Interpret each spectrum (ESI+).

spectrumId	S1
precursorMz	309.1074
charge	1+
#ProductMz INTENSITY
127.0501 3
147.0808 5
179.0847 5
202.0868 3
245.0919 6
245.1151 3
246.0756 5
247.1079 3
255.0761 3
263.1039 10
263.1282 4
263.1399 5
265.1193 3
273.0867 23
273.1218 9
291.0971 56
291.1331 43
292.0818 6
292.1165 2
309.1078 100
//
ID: Fragments with one fitting formula: 127.0501 C5H7N2O2+. Formula: undetermined. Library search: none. Elutes at 1.5 min.

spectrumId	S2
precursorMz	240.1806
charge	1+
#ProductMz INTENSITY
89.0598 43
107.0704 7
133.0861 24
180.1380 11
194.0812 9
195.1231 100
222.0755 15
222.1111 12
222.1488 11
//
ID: Fragments with one fitting formula: 107.0704 C4H11O3+. Formula: undetermined. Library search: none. Elutes at 1.7 min.

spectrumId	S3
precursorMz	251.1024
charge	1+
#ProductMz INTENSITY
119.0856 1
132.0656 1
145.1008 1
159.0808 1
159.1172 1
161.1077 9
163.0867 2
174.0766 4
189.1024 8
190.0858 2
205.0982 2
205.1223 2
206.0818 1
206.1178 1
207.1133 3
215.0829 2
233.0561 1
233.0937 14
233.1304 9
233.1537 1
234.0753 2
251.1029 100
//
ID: Fragments with one fitting formula: 174.0766 C7H12NO4+, 161.1077 C10H13N2+, 132.0656 C5H10NO3+, 119.0856 C9H11+. Formula: undetermined. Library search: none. Elutes at 1.5 min.

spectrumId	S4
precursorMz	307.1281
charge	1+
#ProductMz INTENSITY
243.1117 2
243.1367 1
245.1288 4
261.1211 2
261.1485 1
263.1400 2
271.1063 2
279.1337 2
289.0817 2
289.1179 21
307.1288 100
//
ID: Formula: undetermined. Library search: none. Elutes at 1.6 min.

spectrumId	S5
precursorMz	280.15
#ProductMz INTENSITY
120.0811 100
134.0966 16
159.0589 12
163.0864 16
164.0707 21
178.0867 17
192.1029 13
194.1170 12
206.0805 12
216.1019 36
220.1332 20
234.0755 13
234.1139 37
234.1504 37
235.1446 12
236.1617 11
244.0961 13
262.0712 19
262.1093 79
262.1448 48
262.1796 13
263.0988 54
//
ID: Fragments with one fitting formula: 134.0966 C9H12N+, 120.0811 C8H10N+. Often a marker: 120.0811 (phenylalanine immonium); isomers are possible. Formula: undetermined. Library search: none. Elutes at 1.6 min.

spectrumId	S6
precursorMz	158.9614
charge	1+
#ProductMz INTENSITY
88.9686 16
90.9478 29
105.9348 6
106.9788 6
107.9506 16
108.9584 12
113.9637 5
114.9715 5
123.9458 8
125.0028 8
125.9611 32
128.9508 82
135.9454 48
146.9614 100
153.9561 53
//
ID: Likely inorganic or metal-containing ion. Elutes at 1.5 min.

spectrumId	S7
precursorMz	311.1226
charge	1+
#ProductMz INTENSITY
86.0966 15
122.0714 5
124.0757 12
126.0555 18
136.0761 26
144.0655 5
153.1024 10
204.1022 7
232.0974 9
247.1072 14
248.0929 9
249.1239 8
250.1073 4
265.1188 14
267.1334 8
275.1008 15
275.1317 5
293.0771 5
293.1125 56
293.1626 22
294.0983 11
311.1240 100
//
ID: Fragments with one fitting formula: 153.1024 C8H13N2O+, 144.0655 C6H10NO3+, 136.0761 C8H10NO+, 126.0555 C6H8NO2+, 124.0757 C7H10NO+, 122.0714 C6H8N3+, 86.0966 C5H12N+. Often a marker: 136.0761 (tyrosine immonium), 86.0966 (leucine or isoleucine immonium); isomers are possible. Formula: undetermined. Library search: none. Elutes at 1.6 min.

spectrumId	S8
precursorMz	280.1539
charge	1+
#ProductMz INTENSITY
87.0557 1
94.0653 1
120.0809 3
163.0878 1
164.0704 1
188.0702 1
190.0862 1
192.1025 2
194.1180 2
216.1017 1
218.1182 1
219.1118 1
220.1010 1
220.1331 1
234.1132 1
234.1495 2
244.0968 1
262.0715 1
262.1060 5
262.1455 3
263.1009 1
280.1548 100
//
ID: Fragments with one fitting formula: 120.0809 C8H10N+, 94.0653 C6H8N+, 87.0557 C3H7N2O+. Often a marker: 120.0809 (phenylalanine immonium); isomers are possible. Formula: undetermined. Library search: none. Elutes at 1.5 min.

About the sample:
Source given for the study: environmental samples
MS platform: Q Exactive
Run details: extract: PPL solid-phase extraction, methanol elution; method: C18 reverse phase, positive ESI, Q Exactive; material: seawater dissolved organic matter; latitude and longitude as deposited: 34.85 N, 121.46 W
Study: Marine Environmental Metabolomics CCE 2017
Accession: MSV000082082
